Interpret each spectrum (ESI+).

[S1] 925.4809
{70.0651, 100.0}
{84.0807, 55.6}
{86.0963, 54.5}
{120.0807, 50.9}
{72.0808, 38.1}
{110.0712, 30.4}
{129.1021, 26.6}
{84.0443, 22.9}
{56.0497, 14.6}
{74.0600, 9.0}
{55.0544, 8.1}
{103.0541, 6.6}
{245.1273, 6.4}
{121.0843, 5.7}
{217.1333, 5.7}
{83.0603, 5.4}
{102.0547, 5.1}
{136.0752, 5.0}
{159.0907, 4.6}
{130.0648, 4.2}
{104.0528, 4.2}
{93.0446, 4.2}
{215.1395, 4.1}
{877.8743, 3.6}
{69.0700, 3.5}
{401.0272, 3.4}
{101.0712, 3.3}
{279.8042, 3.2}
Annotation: By mass alone: 129.1021 C6H13N2O+, 120.0807 C8H10N+, 110.0712 C5H8N3+, 103.0541 C8H7+, 102.0547 C4H8NO2+, 86.0963 C5H12N+, 84.0807 C5H10N+, 84.0443 C4H6NO+, 83.0603 C4H7N2+, 74.0600 C3H8NO+, 72.0808 C4H10N+, 70.0651 C4H8N+, 56.0497 C3H6N+, 55.0544 C4H7+. Commonly read as 120.0807 (phenylalanine immonium), 110.0712 (histidine immonium), 86.0963 (leucine or isoleucine immonium), though other structures fit. Formula: undetermined. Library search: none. Observed at 5.5 min.

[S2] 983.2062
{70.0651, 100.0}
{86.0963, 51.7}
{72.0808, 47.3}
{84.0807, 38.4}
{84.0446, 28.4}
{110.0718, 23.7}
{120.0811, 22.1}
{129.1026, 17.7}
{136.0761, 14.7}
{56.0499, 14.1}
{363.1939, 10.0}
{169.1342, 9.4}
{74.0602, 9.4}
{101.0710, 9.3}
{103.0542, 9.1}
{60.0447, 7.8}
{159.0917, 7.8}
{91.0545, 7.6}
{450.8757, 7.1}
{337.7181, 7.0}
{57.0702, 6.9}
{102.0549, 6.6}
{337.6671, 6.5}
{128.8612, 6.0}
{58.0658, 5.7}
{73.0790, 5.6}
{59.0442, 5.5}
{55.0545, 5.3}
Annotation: By mass alone: 159.0917 C10H11N2+, 136.0761 C8H10NO+, 129.1026 C6H13N2O+, 120.0811 C8H10N+, 103.0542 C8H7+, 102.0549 C4H8NO2+, 101.0710 C4H9N2O+, 91.0545 C7H7+, 86.0963 C5H12N+, 84.0807 C5H10N+, 84.0446 C4H6NO+, 74.0602 C3H8NO+, 72.0808 C4H10N+, 70.0651 C4H8N+, 60.0447 C2H6NO+, 58.0658 C3H8N+, 57.0702 C4H9+, 56.0499 C3H6N+, 55.0545 C4H7+. Commonly read as 120.0811 (phenylalanine immonium), 86.0963 (leucine or isoleucine immonium), 84.0807 (lysine or pipecolate immonium), though other structures fit. Formula: undetermined. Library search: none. Observed at 5.5 min.

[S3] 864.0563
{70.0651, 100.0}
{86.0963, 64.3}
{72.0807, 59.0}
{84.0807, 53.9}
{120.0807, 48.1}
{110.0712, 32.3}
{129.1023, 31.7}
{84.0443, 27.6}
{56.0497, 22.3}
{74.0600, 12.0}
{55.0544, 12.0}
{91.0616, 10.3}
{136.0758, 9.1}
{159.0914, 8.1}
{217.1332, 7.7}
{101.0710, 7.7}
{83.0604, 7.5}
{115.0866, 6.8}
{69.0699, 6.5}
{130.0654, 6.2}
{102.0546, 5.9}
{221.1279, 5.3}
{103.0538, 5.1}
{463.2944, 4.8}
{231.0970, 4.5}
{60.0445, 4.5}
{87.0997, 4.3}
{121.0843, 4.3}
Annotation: By mass alone: 159.0914 C10H11N2+, 136.0758 C8H10NO+, 130.0654 C9H8N+, 129.1023 C6H13N2O+, 120.0807 C8H10N+, 115.0866 C5H11N2O+, 110.0712 C5H8N3+, 103.0538 C8H7+, 102.0546 C4H8NO2+, 101.0710 C4H9N2O+, 86.0963 C5H12N+, 84.0807 C5H10N+, 84.0443 C4H6NO+, 83.0604 C4H7N2+, 74.0600 C3H8NO+, 72.0807 C4H10N+, 70.0651 C4H8N+, 69.0699 C5H9+, 56.0497 C3H6N+, 55.0544 C4H7+. Commonly read as 120.0807 (phenylalanine immonium), 110.0712 (histidine immonium), 86.0963 (leucine or isoleucine immonium), though other structures fit. Formula: undetermined. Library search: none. Observed at 5.5 min.

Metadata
Source: Mus musculus
MS platform: Q Exactive
Genotype: Baat knockout
Material: liver
Extract: 70% methanol
Study: BAAT knockout mouse metabolome
Repository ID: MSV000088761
